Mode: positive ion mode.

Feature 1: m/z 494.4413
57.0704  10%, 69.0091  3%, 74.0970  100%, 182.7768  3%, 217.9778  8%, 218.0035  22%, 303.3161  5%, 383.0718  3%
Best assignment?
Low-mass fragments fit 74.0970 C4H12N+, 57.0704 C4H9+. RT 6.0 min.

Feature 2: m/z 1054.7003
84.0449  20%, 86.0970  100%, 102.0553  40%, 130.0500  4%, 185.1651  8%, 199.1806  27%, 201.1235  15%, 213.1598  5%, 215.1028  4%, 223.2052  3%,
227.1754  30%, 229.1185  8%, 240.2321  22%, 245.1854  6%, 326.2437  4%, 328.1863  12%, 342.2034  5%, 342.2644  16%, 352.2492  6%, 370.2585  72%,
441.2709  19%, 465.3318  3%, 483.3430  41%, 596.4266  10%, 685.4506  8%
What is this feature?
[M+H]+ of C53H95N7O14; a weak lead is CCC(C)CCCCCCCCC(O)CC(=O)NC(CCC(=O)O)C(=O)NC(CC(C)C)C(=O)NC(CC(C)C)C(=O)NC(C(=O)NC(CC(=O)O)C(=O)NC(CC(C)C)C(=O)NC(CC(C)C)C(=O)O)C(C)C or something close to it. Likely class: Carboxylic acids and derivatives. Confidence 0.52. RT 6.0 min.
Ranked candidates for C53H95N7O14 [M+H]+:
- CCC(C)CCCCCCCCC(O)CC(=O)NC(CCC(=O)O)C(=O)NC(CC(C)C)C(=O)NC(CC(C)C)C(=O)NC(C(=O)NC(CC(=O)O)C(=O)NC(CC(C)C)C(=O)NC(CC(C)C)C(=O)O)C(C)C 0.19
- CC(C)CCCCCCCCCC(O)CC(=O)NC(CCC(=O)O)C(=O)NC(CC(C)C)C(=O)NC(CC(C)C)C(=O)NC(C(=O)NC(CC(=O)O)C(=O)NC(CC(C)C)C(=O)NC(CC(C)C)C(=O)O)C(C)C 0.12
- Gageostatin B, CCC(C)CC(C)CCCCCC(O)CC(=O)NC(CCC(=O)O)C(=O)NC(CC(C)C)C(=O)NC(CC(C)C)C(=O)NC(C(=O)NC(CC(=O)O)C(=O)NC(CC(C)C)C(=O)NC(CC(C)C)C(=O)O)C(C)C 0.05
- something else 0.64
Fragment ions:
- 483.3430 C26H47N2O6+
- 370.2585 C20H36NO5+
- 342.2644 C19H36NO4+
- 328.1863 C15H26N3O5+
- 240.2321 C15H30NO+
- 229.1185 C10H17N2O4+
- 227.1754 C12H23N2O2+
- 213.1598 C11H21N2O2+
- 201.1235 C9H17N2O3+
- 199.1806 C11H23N2O+
- 185.1651 C10H21N2O+
- 102.0553 C4H8NO2+
- 86.0970 C5H12N+
- 84.0449 C4H6NO+

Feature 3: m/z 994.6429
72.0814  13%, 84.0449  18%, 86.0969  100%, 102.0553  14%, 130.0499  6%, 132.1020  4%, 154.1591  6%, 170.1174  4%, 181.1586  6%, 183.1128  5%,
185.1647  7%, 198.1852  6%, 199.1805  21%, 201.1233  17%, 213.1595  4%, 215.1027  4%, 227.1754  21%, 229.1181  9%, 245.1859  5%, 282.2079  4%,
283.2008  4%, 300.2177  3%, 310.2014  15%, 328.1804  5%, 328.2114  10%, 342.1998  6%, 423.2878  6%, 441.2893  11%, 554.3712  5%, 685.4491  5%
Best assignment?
Likely formula C50H87N7O13 ([M+H]+, ion C50H88N7O13+). Likely class: Peptidomimetics. Confidence 0.96. RT 6.0 min.
Ranked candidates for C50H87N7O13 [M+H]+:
- CCCCCCCCCC1CC(=O)NC(CCC(=O)O)C(=O)NC(CC(C)C)C(=O)NC(CC(C)C)C(=O)NC(C(C)C)C(=O)NC(CC(=O)O)C(=O)NC(CC(C)C)C(=O)NC(CC(C)C)C(=O)O1 0.23
- Lipopeptide NO, CC(C)CCCCCCC1CC(=O)NC(CCC(=O)O)C(=O)NC(CC(C)C)C(=O)NC(CC(C)C)C(=O)NC(C(C)C)C(=O)NC(CC(=O)O)C(=O)NC(CC(C)C)C(=O)NC(CC(C)C)C(=O)O1 0.20
- something else 0.57
Fragment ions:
- 423.2878 C24H35N6O+
- 328.2114 C17H30NO5+
- 328.1804 C22H22N3+
- 310.2014 C17H28NO4+
- 245.1859 C12H25N2O3+
- 229.1181 C10H17N2O4+
- 227.1754 C12H23N2O2+
- 213.1595 C11H21N2O2+
- 201.1233 C9H17N2O3+
- 199.1805 C11H23N2O+
- 198.1852 C12H24NO+
- 185.1647 C10H21N2O+
- 183.1128 C9H15N2O2+
- 181.1586 C12H21O+
- 170.1174 C9H16NO2+
- 154.1591 C10H20N+
- 132.1020 C6H14NO2+
- 130.0499 C5H8NO3+
- 102.0553 C4H8NO2+
- 86.0969 C5H12N+
- 84.0449 C4H6NO+
- 72.0814 C4H10N+

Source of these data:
Listed for the study as a whole: Botrytis cinerea, Bacillus subtilis
Acquired on: Q Exactive HF
Study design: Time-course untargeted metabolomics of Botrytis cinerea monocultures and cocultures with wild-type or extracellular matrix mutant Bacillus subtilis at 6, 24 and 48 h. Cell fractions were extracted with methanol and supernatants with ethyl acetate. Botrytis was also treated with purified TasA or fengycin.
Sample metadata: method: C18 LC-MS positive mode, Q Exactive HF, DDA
Title: Botrytis-Bacillus - Interaction
Tags: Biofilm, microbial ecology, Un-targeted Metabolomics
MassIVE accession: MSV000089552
